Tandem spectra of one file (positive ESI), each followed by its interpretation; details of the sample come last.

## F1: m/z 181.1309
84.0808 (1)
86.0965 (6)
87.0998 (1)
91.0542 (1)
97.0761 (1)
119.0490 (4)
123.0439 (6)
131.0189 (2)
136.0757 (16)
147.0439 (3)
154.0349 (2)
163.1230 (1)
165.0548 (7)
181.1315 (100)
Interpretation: The ion is C8H18N2NaO+. This ion alone may not settle the call. RT 0.3 min.

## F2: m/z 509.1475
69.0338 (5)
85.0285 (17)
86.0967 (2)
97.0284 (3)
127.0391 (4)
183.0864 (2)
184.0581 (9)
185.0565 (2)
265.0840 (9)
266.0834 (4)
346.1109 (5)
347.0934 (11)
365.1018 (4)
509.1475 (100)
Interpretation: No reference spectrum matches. No confident formula. Losses from the precursor: C6H10O5 to 347.0934. Small ions: 127.0391 C6H7O3+, 97.0284 C5H5O2+, 86.0967 C5H12N+, 85.0285 C4H5O2+, 69.0338 C4H5O+. RT 0.3 min.

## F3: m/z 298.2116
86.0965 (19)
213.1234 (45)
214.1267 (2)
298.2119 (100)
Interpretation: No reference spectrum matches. Ranked ion formulas (unconfirmed): C15H28N3O3+, score 0.61. The first would be C15H27N3O3 as [M+H]+. Under C15H28N3O3+: main product ions: 213.1234 C10H17N2O3+, 86.0965 C5H12N+. RT 0.3 min.

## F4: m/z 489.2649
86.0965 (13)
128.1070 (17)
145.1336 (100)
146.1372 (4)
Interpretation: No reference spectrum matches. Ranked ion formulas (unconfirmed): C19H41N2O12+, score 0.15. Small ions: 145.1336 C7H17N2O+, 128.1070 C7H14NO+, 86.0965 C5H12N+. RT 0.3 min.

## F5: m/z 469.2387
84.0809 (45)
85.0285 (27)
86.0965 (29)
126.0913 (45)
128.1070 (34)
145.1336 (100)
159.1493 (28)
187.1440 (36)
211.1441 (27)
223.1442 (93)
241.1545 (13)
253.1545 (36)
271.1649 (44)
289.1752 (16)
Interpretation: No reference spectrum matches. Ranked ion formulas (unconfirmed): C19H37N2O11+, score 0.77. The first would be C19H36N2O11 as [M+H]+. Under C19H37N2O11+: fragment formulas: 289.1752 C13H25N2O5+, 271.1649 C13H23N2O4+, 253.1545 C13H21N2O3+, 241.1545 C12H21N2O3+, 223.1442 C12H19N2O2+, 211.1441 C11H19N2O2+, 187.1440 C9H19N2O2+, 159.1493 C8H19N2O+, 145.1336 C7H17N2O+, 128.1070 C7H14NO+, 126.0913 C7H12NO+, 86.0965 C5H12N+, 85.0285 C4H5O2+, 84.0809 C5H10N+. Losses from the precursor: C6H12O6 to 289.1752, C12H20O10 to 145.1336. RT 0.4 min.

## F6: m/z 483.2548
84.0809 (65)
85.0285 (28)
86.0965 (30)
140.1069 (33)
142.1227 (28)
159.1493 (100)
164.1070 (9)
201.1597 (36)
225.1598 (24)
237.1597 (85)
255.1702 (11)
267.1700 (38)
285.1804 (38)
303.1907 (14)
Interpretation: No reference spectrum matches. Ranked ion formulas (unconfirmed): C20H39N2O11+, score 0.69; C21H35N6O7+, score 0.17. Under C20H39N2O11+: fragments: 303.1907 C14H27N2O5+, 285.1804 C14H25N2O4+, 255.1702 C13H23N2O3+, 237.1597 C13H21N2O2+, 225.1598 C12H21N2O2+, 201.1597 C10H21N2O2+, 164.1070 C10H14NO+, 159.1493 C8H19N2O+, 142.1227 C8H16NO+, 140.1069 C8H14NO+, 86.0965 C5H12N+, 85.0285 C4H5O2+, 84.0809 C5H10N+. Losses from the precursor: C6H12O6 to 303.1907, C12H20O10 to 159.1493. RT 0.4 min.

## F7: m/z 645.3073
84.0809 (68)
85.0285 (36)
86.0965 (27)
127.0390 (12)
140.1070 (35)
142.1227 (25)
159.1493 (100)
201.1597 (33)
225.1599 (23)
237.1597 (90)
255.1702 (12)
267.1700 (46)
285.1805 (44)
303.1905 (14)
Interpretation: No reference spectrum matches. Ranked ion formulas (unconfirmed): C26H49N2O16+, score 0.26. Small ions: 159.1493 C8H19N2O+, 142.1227 C8H16NO+, 140.1070 C8H14NO+, 127.0390 C6H7O3+, 86.0965 C5H12N+, 85.0285 C4H5O2+, 84.0809 C5H10N+. RT 0.4 min.

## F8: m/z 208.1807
69.0338 (12)
70.0654 (27) C4H8N+
84.0808 (7) C5H10N+
86.0965 (71) C5H12N+
87.0441 (14)
103.0389 (15)
104.0656 (7)
112.0869 (8) C5H10N3+ loss of C7H12
116.0706 (6)
120.0807 (7) C8H10N+ loss of C4H12N2
122.0963 (6) C8H12N+ loss of C4H10N2
123.0916 (79) C7H11N2+ loss of C5H11N
127.0389 (6)
208.1808 (100) C12H22N3+ precursor
Interpretation: Likely formula C12H21N3 ([M+H]+, ion C12H22N3+). RT 0.4 min.

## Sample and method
Species: Homo sapiens
Instrument: Q Exactive
Study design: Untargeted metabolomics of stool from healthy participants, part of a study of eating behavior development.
Extract: ethanol-water (9:1)
Method: C18 RP-UHPLC, Q Exactive, positive mode
Clinical group: healthy
Material: stool
Study: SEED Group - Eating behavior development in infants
